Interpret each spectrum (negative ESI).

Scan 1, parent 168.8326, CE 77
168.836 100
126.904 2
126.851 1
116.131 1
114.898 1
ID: Reads as inorganic or metal-containing ion. Confidence 0.65. The spectrum may be mixed. RT = 7.9 min

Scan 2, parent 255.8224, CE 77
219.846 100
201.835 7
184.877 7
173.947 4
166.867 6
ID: Reads as inorganic or metal-containing ion. Confidence 0.80. RT = 7.9 min

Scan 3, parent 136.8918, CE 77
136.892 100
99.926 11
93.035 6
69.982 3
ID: Reads as inorganic or metal-containing ion. A better scan would help confirm this. Confidence 0.78. The spectrum may be mixed. RT = 7.9 min

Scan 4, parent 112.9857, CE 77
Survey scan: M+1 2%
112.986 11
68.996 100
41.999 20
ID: [M-H]- of C2HF3O2; best candidate, uncertain: Trifluoroacetic acid, O=C(O)C(F)(F)F. Class: Carboxylic acids and derivatives. Confidence 0.64. RT = 7.9 min.
Chance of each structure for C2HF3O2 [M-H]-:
Trifluoroacetic acid, O=C(O)C(F)(F)F (64%)
not listed (36%)
Annotated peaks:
68.996 = CF3- (CO2 lost)
112.986 = precursor

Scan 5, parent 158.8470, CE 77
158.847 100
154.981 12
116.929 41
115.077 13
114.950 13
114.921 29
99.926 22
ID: Reads as inorganic or metal-containing ion. Confidence 0.80. The spectrum may be mixed. RT = 7.9 min

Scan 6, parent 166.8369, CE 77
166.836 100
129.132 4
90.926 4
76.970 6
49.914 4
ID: Reads as inorganic or metal-containing ion. Confidence 0.65. RT = 7.9 min

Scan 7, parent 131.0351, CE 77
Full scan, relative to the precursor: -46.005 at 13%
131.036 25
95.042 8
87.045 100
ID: Composition C5H7O4-; not identified further. A better scan would help confirm this. Confidence 0.98. RT = 7.9 min.
Annotated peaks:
87.045 = C4H7O2- (CO2 lost)
131.036 = precursor

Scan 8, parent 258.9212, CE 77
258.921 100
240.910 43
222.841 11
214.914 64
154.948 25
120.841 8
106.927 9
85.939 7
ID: Reads as inorganic or metal-containing ion. Confidence 0.80. RT = 7.9 min

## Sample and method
Acquired on: Thermo Orbitrap Exploris 240
Run type: pooled QC
Run details: material: Bacterial cells
Project: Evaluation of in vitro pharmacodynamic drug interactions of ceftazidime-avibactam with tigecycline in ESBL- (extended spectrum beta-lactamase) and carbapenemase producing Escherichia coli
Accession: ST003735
